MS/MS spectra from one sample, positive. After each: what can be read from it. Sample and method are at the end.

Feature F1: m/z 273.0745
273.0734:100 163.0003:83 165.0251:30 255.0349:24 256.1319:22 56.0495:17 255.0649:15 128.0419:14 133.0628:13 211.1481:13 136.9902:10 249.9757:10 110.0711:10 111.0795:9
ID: Ion formula C13H14NaO5+; adduct and structure open. Another ion of the same compound would help confirm this. Retention 284 s.

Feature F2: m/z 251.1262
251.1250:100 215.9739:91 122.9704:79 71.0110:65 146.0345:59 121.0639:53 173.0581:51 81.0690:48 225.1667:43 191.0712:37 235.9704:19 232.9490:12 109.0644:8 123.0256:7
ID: Low-mass fragments fit 81.0690 C6H9+. Retention 297 s.

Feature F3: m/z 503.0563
106.0651:100[C7H8N+] 131.0478:88[C9H7O+] 148.0752:88[C9H10NO+] 124.0775:63 229.0461:48 330.8251:40 107.0476:36 187.2217:36 221.0260:36 160.0367:35[C7H7NNaO2+] 382.1113:34[C18H19N2NaO6+•] 150.0541:27[C8H8NO2+] 390.7896:24 121.0250:23
ID: C20H20N2NaO8S2+; most likely C20H20N2O8S2 as [M+Na]+. No structure assigned. Another ion of the same compound would help confirm this. Retention 298 s.

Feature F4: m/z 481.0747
231.0143:100[C9H11O3S2+] 481.0743:31[C20H21N2O8S2+ (precursor)] 251.0661:16 453.0775:12[C19H21N2O7S2+ (loss of CO)] 415.1167:8 81.0326:8[C5H5O+] 388.1265:7 463.0597:7[C20H19N2O7S2+ (loss of H2O)] 331.0927:6 357.1124:5 94.0282:5[C5H4NO+] 399.1108:4 221.0679:4 251.0108:4
ID: C20H21N2O8S2+; most likely C20H20N2O8S2 as [M+H]+. No structure assigned. A better scan would help confirm this. Retention 298 s.
Structure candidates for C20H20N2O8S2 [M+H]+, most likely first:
  9% Gliovirin, COc1ccc(C2SSC34CC56OC5C=CC(O)C6ON3C(=O)C2NC4=O)c(O)c1OC
  7% Dithioaspergillazine A, COc1ccc2cc(NC(=O)C34CC5(O)C(C=CC(O)C5ON3)SS4)c(=O)oc2c1OC
  84% none of these

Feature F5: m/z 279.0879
121.0640:100[C8H9O+] 93.0692:51[C7H9+] 123.0073:17 166.9973:16 71.0125:14[C3H3O2+] 99.0071:13[C4H3O3+] 163.0754:8[C10H11O2+] 95.0838:6 196.9547:5 81.0702:5[C6H9+] 159.0802:5[C11H11O+] 147.0801:5[C10H11O+] 127.0369:4 119.0862:4
ID: C14H15O6+; most likely C14H14O6 as [M+H]+. No structure assigned. Retention 302 s.

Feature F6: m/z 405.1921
139.0389:100[C7H7O3+] 83.0486:70[C5H7O+] 111.0795:67[C7H11O+] 69.0329:31[C4H5O+] 131.0847:29[C10H11+] 115.0542:27[C9H7+] 91.0532:24[C7H7+] 121.0632:24 105.0712:23 158.0729:21[C11H10O+•] 85.0276:21[C4H5O2+] 147.0797:21[C10H11O+] 151.0760:19 154.0581:19
ID: Tentatively Asteltoxin C, COc1cc(=O)oc(C=CC=CC=CC2OC3OC(C)C(C)(O)C3(C)C2O)c1C or a related isomer (C22H28O7, [M+H]+). Class: Furofurans. Retention 303 s.
Structure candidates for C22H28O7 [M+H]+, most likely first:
  23% Asteltoxin C, COc1cc(=O)oc(C=CC=CC=CC2OC3OC(C)C(C)(O)C3(C)C2O)c1C
  9% COc1cc(C=CC=CC=CC2(C)OC3(C)C(C)OC(C)(C2O)C3O)oc(=O)c1
  6% COc1cc(=O)oc(C=CC=CC=CC2OC3(C)C(C)OC(C)(C2O)C3O)c1C
  62% none of these

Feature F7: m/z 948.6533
931.6241:100[C52H87N2O12+ (loss of NH3)] 948.6503:69[C52H90N3O12+ (precursor)] 466.3160:29[C26H44NO6+] 932.6272:11 448.3047:7[C26H42NO5+] 430.2933:5[C26H40NO4+] 412.2814:4 483.3421:3 484.2027:2 913.6030:2 227.1811:2 857.2529:2 932.0594:1 931.7812:1
ID: Likely glycocholic acid, CC(CCC(=O)NCC(=O)O)C1CCC2C3C(O)CC4CC(O)CCC4(C)C3CC(O)C12C or a close isomer (C26H43NO6, [2M+NH4]+). Another ion of the same compound would help confirm this. Retention 306 s.

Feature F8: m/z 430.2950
430.2928:100[C26H40NO4+ (precursor)] 412.2834:32[C26H38NO3+ (loss of H2O)] 337.2521:20[C24H33O+ (loss of C2H7NO3)] 394.2723:18[C26H36NO2+ (loss of 2 H2O)] 389.1435:15 282.2027:13 209.1314:13[C16H17+] 319.2435:12 243.1492:8 226.1211:8[C15H16NO+] 241.1598:8 76.0388:7[C2H6NO2+] 123.0792:6[C8H11O+] 283.2076:5
ID: Tentative composition C26H40NO4+. A better scan would help confirm this. Retention 308 s.

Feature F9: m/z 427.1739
299.0887:100 239.0652:29 127.0369:20[C4H8NaO3+] 192.0647:16 240.0766:16[C15H12O3+•] 339.1201:13 306.1453:9 176.0477:8 227.0680:5 239.1021:2
ID: Tentatively Asteltoxin C, COc1cc(=O)oc(C=CC=CC=CC2OC3OC(C)C(C)(O)C3(C)C2O)c1C or a related isomer (C22H28O7, [M+Na]+). Retention 313 s.
Structure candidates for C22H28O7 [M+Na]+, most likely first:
  32% Asteltoxin C, COc1cc(=O)oc(C=CC=CC=CC2OC3OC(C)C(C)(O)C3(C)C2O)c1C
  68% none of these

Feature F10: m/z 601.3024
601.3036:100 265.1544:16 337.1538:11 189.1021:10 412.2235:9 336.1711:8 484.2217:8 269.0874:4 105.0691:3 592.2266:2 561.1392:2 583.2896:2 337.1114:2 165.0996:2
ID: Mass differences fit H2O to 583.2896. Low-mass fragments fit 105.0691 C8H9+. Retention 314 s.

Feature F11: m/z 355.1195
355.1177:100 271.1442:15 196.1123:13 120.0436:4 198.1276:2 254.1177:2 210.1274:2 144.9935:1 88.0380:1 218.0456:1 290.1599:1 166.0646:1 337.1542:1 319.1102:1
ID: Low-mass fragments fit 88.0380 C3H6NO2+. Candidate ion formulas, none certain: C17H21N2NaO3P+, score 0.16; C18H21ClN2NaO2+, score 0.12. Retention 315 s.

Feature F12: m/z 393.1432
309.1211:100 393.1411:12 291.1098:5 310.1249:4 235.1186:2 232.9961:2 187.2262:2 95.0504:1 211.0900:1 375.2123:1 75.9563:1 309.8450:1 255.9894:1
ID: Tentative composition C20H22N2NaO5+. Class: Isoindoles and derivatives. A better scan would help confirm this. Retention 315 s.
Structure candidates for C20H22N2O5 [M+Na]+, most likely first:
  29% Speradine D, CC(=O)CC(=O)N1C(=O)C2C(Cc3cccc4c3C2(O)C(=O)N4C)C1(C)C
  71% none of these

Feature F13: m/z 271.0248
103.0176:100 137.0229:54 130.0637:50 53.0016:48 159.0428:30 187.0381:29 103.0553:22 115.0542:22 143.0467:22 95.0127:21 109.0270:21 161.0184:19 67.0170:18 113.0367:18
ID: Tentative composition C14H7O6+. Retention 317 s.

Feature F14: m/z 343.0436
293.0052:100 267.0263:53 311.0162:14[C14H8NaO7+ (loss of CH4O)] 265.0093:3 144.0783:2 249.0155:2 325.0296:2 109.0647:2 268.0313:1 214.1189:1
ID: C15H12NaO8+; most likely C15H12O8 as [M+Na]+. No structure assigned. Retention 318 s.

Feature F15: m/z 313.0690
313.0685:100[C15H14NaO6+ (precursor)] 159.0807:21[C11H11O+] 187.0756:12[C12H11O2+] 269.0793:6 227.0651:2 126.9979:2 158.0883:2 236.9971:2 272.1339:2 172.0748:1 277.2147:1 91.0527:1 270.0796:1 188.1500:1
ID: C15H14NaO6+; most likely C15H14O6 as [M+Na]+. No structure assigned. A better scan would help confirm this. Retention 321 s.
Structure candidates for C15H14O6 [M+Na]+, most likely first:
  16% Plumericin, CC=C1C(=O)OC23C=CC4C(C(=O)OC)=COC(OC12)C43
  84% none of these

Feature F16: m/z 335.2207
335.2193:100[C18H32NaO4+ (precursor)] 317.2080:78[C18H30NaO3+ (loss of H2O)] 289.1327:10 58.0630:9 276.9094:9 123.0417:7[C5H8NaO2+] 201.1671:5 207.0988:5[C10H16NaO3+] 276.8463:3 289.1655:1
ID: Tentative composition C18H32NaO4+. A better scan would help confirm this. Retention 330 s.

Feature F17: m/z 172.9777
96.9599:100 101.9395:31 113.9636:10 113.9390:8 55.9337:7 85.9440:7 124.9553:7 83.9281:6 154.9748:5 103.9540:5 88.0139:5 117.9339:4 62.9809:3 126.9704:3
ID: Reads as inorganic or metal-containing ion. Retention 333 s.

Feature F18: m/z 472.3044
472.3031:100[C26H43NNaO5+ (precursor)] 397.2704:38[C24H38NaO3+ (loss of C2H5NO2)] 98.0210:30[C2H5NNaO2+] 454.2940:27[C26H41NNaO4+ (loss of H2O)] 284.1274:9 67.0529:7 396.2854:7[C24H39NNaO2+ (loss of C2H4O3)] 96.0264:6 436.2630:5 277.1741:5 156.0092:4 176.1519:4 398.3451:3 392.2779:3
ID: Likely Glycoursodeoxycholic acid, CC(CCC(=O)NCC(=O)O)C1CCC2C3C(O)CC4CC(O)CCC4(C)C3CCC12C or a close isomer (C26H43NO5, [M+Na]+). Class: Steroids and steroid derivatives. Retention 356 s.
Structure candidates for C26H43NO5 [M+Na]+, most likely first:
  30% glycodeoxycholic acid, CC(CCC(=O)NCC(=O)O)C1CCC2C3CCC4CC(O)CCC4(C)C3CC(O)C12C
  4% Glycoursodeoxycholic acid, CC(CCC(=O)NCC(=O)O)C1CCC2C3C(O)CC4CC(O)CCC4(C)C3CCC12C
  4% Glycohyodeoxycholic acid, CC(CCC(=O)NCC(=O)O)C1CCC2C3CC(O)C4CC(O)CCC4(C)C3CCC12C
  3% CC(CCC(=O)O)C1CCC2C3C(O)CC4CC(OC(=O)CN)CCC4(C)C3CCC12C
  59% none of these

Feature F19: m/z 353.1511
146.0594:100[C9H8NO+] 212.1059:26[C14H14NO+] 170.0599:24[C11H8NO+] 148.0755:22[C9H10NO+] 144.0807:19[C10H10N+] 98.0588:12[C5H8NO+] 43.0167:11[C2H3O+] 134.0939:9 164.0709:9[C9H10NO2+] 120.0793:9[C8H10N+] 190.0859:9[C11H12NO2+] 162.0932:8 68.0476:7 140.0704:7[C7H10NO2+]
ID: C20H21N2O4+; most likely C20H20N2O4 as [M+H]+. No structure assigned. Retention 357 s.

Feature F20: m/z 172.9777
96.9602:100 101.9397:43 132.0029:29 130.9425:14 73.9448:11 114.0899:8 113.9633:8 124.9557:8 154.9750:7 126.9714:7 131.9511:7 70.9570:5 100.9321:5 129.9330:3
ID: Reads as inorganic or metal-containing ion. Retention 366 s.

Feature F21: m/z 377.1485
377.1481:100[C20H22N2NaO4+ (precursor)] 293.1281:25[C18H17N2O2+ (loss of C2H5NaO2)] 318.3324:4 107.0687:3 272.0826:3[C19H12O2+•] 217.0874:2 375.2115:2 289.1127:1 375.1711:1 375.1377:1 359.2837:1 293.7076:1
ID: Tentative composition C20H22N2NaO4+. Retention 368 s.

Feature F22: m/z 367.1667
160.0752:100[C10H10NO+] 158.0970:39 184.0756:26[C12H10NO+] 226.1213:24[C15H16NO+] 198.0923:21 125.0233:19[C6H5O3+] 308.0895:17[C18H14NO4+ (loss of C3H9N)] 148.0758:16[C9H10NO+] 162.0939:15 108.0800:15[C7H10N+] 186.0556:14 262.1210:13[C18H16NO+] 265.1341:13[C17H17N2O+] 211.0762:12
ID: C21H23N2O4+; most likely C21H22N2O4 as [M+H]+. No structure assigned. Retention 374 s.

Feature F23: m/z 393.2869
57.0692:100[C4H9+ (piece *C(C)(C)C)] 292.2011:44[C16H26N3O2+ (piece *Nc1cc(NC(=O)C(C)(C)C)cc(NC(=O)C(C)(C)C)c1)] 209.1274:34[C11H17N2O2+] 376.2589:33[C21H34N3O3+ (loss of NH3)] 275.1754:23[C16H23N2O2+ (piece *c1cc(NC(=O)C(C)(C)C)cc(NC(=O)C(C)(C)C)c1)] 302.1855:21[C19H26O3+•] 210.1122:10[C11H16NO3+] 218.1291:9 208.1433:8[C11H18N3O+] 191.1195:6 219.1126:6[C12H15N2O2+] 126.0539:6[C6H8NO2+] 343.2270:5 41.0372:4
ID: Likely CC(C)(C)C(=O)Nc1cc(NC(=O)C(C)(C)C)cc(NC(=O)C(C)(C)C)c1 (C21H33N3O3, [M+NH4]+). Retention 380 s.
Structure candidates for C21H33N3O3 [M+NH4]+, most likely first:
  71% CC(C)(C)C(=O)Nc1cc(NC(=O)C(C)(C)C)cc(NC(=O)C(C)(C)C)c1
  4% CC(C)(C)C(=O)Nc1cccc(NC(=O)C(C)(C)C)c1NC(=O)C(C)(C)C
  25% none of these

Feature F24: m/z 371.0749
293.0054:100 267.0266:57 311.0158:21[C14H8NaO7+ (loss of C3H8O)] 148.0762:4 353.1462:3 127.1109:2 268.2604:2 294.0753:2 184.0715:2 185.1185:2 292.9161:1 198.1294:1 123.1175:1
ID: C17H16NaO8+; most likely C17H16O8 as [M+Na]+. No structure assigned. A better scan would help confirm this. Retention 381 s.

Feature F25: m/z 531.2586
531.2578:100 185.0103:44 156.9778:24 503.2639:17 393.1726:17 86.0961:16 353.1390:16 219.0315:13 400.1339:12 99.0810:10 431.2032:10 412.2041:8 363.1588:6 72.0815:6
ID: Low-mass fragments fit 99.0810 C6H11O+, 86.0961 C5H12N+, 72.0815 C4H10N+. Commonly read as 86.0961 (leucine or isoleucine immonium), though other structures fit. Retention 401 s.

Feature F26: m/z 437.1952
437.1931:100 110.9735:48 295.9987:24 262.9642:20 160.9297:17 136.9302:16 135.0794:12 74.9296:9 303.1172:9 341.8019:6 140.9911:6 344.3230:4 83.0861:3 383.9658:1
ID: Tentative composition C24H30NaO6+. A better scan would help confirm this. Some main peaks are unassigned, so the spectrum may be mixed. Retention 416 s.

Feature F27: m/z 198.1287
167.0731:100 168.0805:66[C12H10N+ (loss of C2H6)] 154.0648:43[C11H8N+ (loss of C3H8)] 182.0966:33[C13H12N+ (loss of CH4)] 127.0540:29[C10H7+ (loss of C4H9N)] 141.0700:25[C11H9+ (loss of C3H7N)] 115.0546:11[C9H7+ (loss of C5H9N)] 153.0688:11[C12H9+ (loss of C2H7N)] 130.0646:11[C9H8N+ (loss of C5H8)] 128.0622:9 155.0709:8 143.0720:7 41.0384:7[C3H5+] 77.0387:6[C6H5+]
ID: Ion formula C14H16N+; adduct and structure open. Retention 424 s.

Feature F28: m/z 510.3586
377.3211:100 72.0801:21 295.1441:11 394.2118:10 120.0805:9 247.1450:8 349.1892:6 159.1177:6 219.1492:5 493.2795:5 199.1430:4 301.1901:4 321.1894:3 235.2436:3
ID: Low-mass fragments fit 120.0805 C8H10N+, 72.0801 C4H10N+. Retention 445 s.

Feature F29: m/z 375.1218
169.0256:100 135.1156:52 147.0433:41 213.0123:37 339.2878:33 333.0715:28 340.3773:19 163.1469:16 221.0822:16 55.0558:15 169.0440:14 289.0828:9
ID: Mass differences fit C3H6 to 333.0715. Low-mass fragments fit 163.1469 C12H19+, 135.1156 C10H15+. Retention 454 s.

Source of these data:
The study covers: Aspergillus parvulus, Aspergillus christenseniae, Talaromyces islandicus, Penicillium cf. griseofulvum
Acquired on: 6545 Q-TOF LC/MS
Data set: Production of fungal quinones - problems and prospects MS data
